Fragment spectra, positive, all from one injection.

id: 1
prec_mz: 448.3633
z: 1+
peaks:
79.054 ... 8 [C6H7+], 81.070 ... 5 [C6H9+]
83.049 ... 4, 93.070 ... 6 [C7H9+]
95.085 ... 6 [C7H11+], 107.086 ... 7 [C8H11+]
109.066 ... 3, 109.101 ... 11 [C8H13+]
119.086 ... 10 [C9H11+], 121.101 ... 5 [C9H13+]
123.117 ... 4 [C9H15+], 125.096 ... 10 [C8H13O+]
135.116 ... 4, 151.114 ... 4
171.138 ... 100 [C10H19O2+], 229.159 ... 3
272.723 ... 3, 378.690 ... 3
390.156 ... 3
Ion formula probably C24H50NO6+. This ion alone may not settle the call. (p = 0.79). It comes off at 662 s.

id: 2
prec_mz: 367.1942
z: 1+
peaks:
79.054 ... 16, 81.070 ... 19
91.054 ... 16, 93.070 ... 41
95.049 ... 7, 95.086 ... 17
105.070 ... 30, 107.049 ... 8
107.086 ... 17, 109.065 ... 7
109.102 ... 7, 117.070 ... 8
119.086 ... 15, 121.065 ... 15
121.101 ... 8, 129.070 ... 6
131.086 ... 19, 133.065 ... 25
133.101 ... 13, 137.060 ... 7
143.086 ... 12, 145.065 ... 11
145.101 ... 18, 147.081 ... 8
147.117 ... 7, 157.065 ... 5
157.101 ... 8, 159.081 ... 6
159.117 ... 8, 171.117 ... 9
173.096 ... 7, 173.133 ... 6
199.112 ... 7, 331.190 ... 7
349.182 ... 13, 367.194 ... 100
Tentative formulas, best first: C20H31O4S+ 0.89. If C20H31O4S+: peaks explained: 331.190 C20H27O4+, 199.112 C14H15O+, 173.133 C13H17+, 173.096 C12H13O+, 171.117 C13H15+, 159.117 C12H15+, 159.081 C11H11O+, 157.101 C12H13+, 157.065 C11H9O+, 147.117 C11H15+, 147.081 C10H11O+, 145.065 C10H9O+, 143.086 C11H11+, 137.060 C8H9O2+, 133.101 C10H13+, 133.065 C9H9O+, 131.086 C10H11+, 129.070 C10H9+, 121.101 C9H13+, 121.065 C8H9O+, 119.086 C9H11+, 117.070 C9H9+, 109.102 C8H13+, 109.065 C7H9O+, 107.086 C8H11+, 107.049 C7H7O+, 105.070 C8H9+, 95.086 C7H11+, 95.049 C6H7O+, 93.070 C7H9+, 91.054 C7H7+, 81.070 C6H9+, 79.054 C6H7+. It comes off at 540 s.

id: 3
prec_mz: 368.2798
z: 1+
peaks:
81.070 ... 9 [C6H9+], 85.029 ... 100 [C4H5O2+]
93.070 ... 5 [C7H9+], 95.086 ... 8 [C7H11+]
97.065 ... 4 [C6H9O+], 105.070 ... 4 [C8H9+]
107.086 ... 7 [C8H11+], 109.065 ... 4 [C7H9O+]
109.101 ... 7 [C8H13+], 119.086 ... 8 [C9H11+]
121.101 ... 6 [C9H13+], 123.080 ... 4 [C8H11O+]
123.117 ... 6 [C9H15+], 133.101 ... 8 [C10H13+]
137.096 ... 4, 144.102 ... 5 [C7H14NO2+]
145.102 ... 5, 147.117 ... 6 [C11H15+]
155.107 ... 10 [C9H15O2+], 159.117 ... 5 [C12H15+]
165.127 ... 9 [C11H17O+], 171.116 ... 4
189.164 ... 8 [C14H21+], 209.154 ... 5 [C13H21O2+]
273.149 ... 5, 287.165 ... 5
287.201 ... 6 [C19H27O2+ (C2H11NO2 lost)], 291.159 ... 8
305.175 ... 6, 315.159 ... 5
315.196 ... 7, 319.154 ... 8
333.170 ... 10, 333.207 ... 10
351.180 ... 10, 368.280 ... 63 [C21H38NO4+ (precursor)]
Ion formula probably C21H38NO4+. Likely class: Fatty Acyls. (p = 0.89). It comes off at 526 s.

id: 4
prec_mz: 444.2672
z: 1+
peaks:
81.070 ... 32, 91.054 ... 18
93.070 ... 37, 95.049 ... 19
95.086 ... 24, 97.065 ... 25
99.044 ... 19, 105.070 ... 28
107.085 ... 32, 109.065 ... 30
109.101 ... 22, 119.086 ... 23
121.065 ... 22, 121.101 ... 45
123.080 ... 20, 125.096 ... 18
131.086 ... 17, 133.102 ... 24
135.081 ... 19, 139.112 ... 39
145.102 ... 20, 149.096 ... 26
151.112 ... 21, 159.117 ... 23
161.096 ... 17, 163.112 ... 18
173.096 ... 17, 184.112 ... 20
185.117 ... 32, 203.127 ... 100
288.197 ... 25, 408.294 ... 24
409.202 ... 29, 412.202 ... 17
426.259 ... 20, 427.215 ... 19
Small ions: 163.112 C11H15O+, 159.117 C12H15+, 151.112 C10H15O+, 149.096 C10H13O+, 139.112 C9H15O+, 135.081 C9H11O+, 133.102 C10H13+, 131.086 C10H11+, 125.096 C8H13O+, 123.080 C8H11O+, 121.101 C9H13+, 121.065 C8H9O+, 119.086 C9H11+, 109.101 C8H13+, 109.065 C7H9O+, 107.085 C8H11+, 105.070 C8H9+, 99.044 C5H7O2+, 97.065 C6H9O+, 95.086 C7H11+, 95.049 C6H7O+, 93.070 C7H9+, 91.054 C7H7+, 81.070 C6H9+. Often a marker: 91.054 (benzyl or tropylium); isomers are possible. It comes off at 524 s.

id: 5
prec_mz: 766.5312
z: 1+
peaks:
83.050 ... 5 [C5H7O+], 85.101 ... 15 [C6H13+]
85.887 ... 3, 87.044 ... 28 [C4H7O2+]
89.060 ... 100 [C4H9O2+], 93.070 ... 6 [C7H9+]
95.049 ... 3, 95.086 ... 5 [C7H11+]
107.086 ... 6 [C8H11+], 119.086 ... 7 [C9H11+]
121.065 ... 18 [C8H9O+], 121.101 ... 9 [C9H13+]
123.080 ... 5 [C8H11O+], 131.070 ... 9 [C6H11O3+]
133.086 ... 57 [C6H13O3+], 135.081 ... 12 [C9H11O+]
135.117 ... 4 [C10H15+], 147.081 ... 14 [C10H11O+]
149.096 ... 17 [C10H13O+], 163.112 ... 9 [C11H15O+]
165.092 ... 4 [C10H13O2+], 173.096 ... 4
173.133 ... 3, 177.112 ... 12 [C8H17O4+]
184.074 ... 14 [C9H12O4+•], 247.206 ... 16 [C17H27O+]
259.170 ... 3, 291.234 ... 19
297.000 ... 4
[M+NH4]+ of C39H72O13; a weak lead is CCCCCCCCCc1ccc(OCCOCCOCCOCCOCCOCCOCCOCCOCCOCCOCCOCCO)cc1 or something close to it. (p = 0.52). It comes off at 629 s.
Chance of each structure for C39H72O13 [M+NH4]+: CCCCCCCCCc1ccc(OCCOCCOCCOCCOCCOCCOCCOCCOCCOCCOCCOCCO)cc1 (0.33); CCCCCCC(C)(C)c1ccc(OCCOCCOCCOCCOCCOCCOCCOCCOCCOCCOCCOCCO)cc1 (0.04); none of these (0.63)

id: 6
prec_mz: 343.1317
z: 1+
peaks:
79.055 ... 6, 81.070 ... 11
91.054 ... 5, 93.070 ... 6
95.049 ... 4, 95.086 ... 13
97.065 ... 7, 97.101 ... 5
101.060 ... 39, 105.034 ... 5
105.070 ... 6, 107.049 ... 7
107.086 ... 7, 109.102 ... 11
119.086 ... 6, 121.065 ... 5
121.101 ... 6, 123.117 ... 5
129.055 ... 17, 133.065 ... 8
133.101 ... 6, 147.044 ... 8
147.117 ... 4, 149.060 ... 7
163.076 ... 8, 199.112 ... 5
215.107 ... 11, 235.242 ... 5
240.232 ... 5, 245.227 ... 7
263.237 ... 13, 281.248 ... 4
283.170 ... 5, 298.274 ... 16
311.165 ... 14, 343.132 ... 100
Small ions: 147.117 C11H15+, 133.101 C10H13+, 129.055 C6H9O3+, 123.117 C9H15+, 121.101 C9H13+, 121.065 C8H9O+, 119.086 C9H11+, 109.102 C8H13+, 107.086 C8H11+, 107.049 C7H7O+, 105.070 C8H9+, 101.060 C5H9O2+, 97.101 C7H13+, 97.065 C6H9O+, 95.086 C7H11+, 95.049 C6H7O+, 93.070 C7H9+, 91.054 C7H7+, 81.070 C6H9+, 79.055 C6H7+. It comes off at 631 s.

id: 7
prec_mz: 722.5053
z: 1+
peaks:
83.050 ... 4 [C5H7O+], 85.101 ... 16 [C6H13+]
87.044 ... 23 [C4H7O2+], 89.060 ... 100 [C4H9O2+]
91.054 ... 6 [C7H7+], 93.070 ... 6 [C7H9+]
95.086 ... 6 [C7H11+], 107.086 ... 5 [C8H11+]
109.101 ... 4, 117.091 ... 4
119.086 ... 8 [C9H11+], 121.065 ... 21 [C8H9O+]
121.101 ... 4, 131.070 ... 8 [C6H11O3+]
133.086 ... 58 [C6H13O3+], 135.080 ... 9 [C9H11O+]
147.081 ... 16 [C10H11O+], 147.117 ... 4
149.096 ... 15 [C10H13O+], 163.112 ... 9 [C11H15O+]
165.091 ... 11 [C10H13O2+], 175.097 ... 4
175.112 ... 5 [C12H15O+], 177.112 ... 14 [C8H17O4+]
177.128 ... 5 [C12H17O+], 184.073 ... 5
191.107 ... 5 [C12H15O2+], 193.159 ... 4
209.117 ... 3, 226.180 ... 4 [C13H24NO2+]
228.196 ... 13 [C13H26NO2+], 247.206 ... 21 [C17H27O+]
259.170 ... 17 [C17H23O2+], 291.232 ... 29 [C19H31O2+]
335.259 ... 4, 705.484 ... 4
[M+NH4]+ of C37H68O12; a weak lead is CCCCCCCCCc1ccc(OCCOCCOCCOCCOCCOCCOCCOCCOCCOCCOCCO)cc1 or something close to it. Likely class: Phenol ethers. (p = 0.52). It comes off at 630 s.
Chance of each structure for C37H68O12 [M+NH4]+: CCCCCCCCCc1ccc(OCCOCCOCCOCCOCCOCCOCCOCCOCCOCCOCCO)cc1 (0.34); CCCCCCC(C)(C)c1ccc(OCCOCCOCCOCCOCCOCCOCCOCCOCCOCCOCCO)cc1 (0.09); CCC(C)CCC(CC)c1ccc(OCCOCCOCCOCCOCCOCCOCCOCCOCCOCCOCCO)cc1 (0.04); none of these (0.53)

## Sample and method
Source given for the study: Ocean Environmental Samples
Instrument: Q Exactive
Method: Q Exactive
Dataset: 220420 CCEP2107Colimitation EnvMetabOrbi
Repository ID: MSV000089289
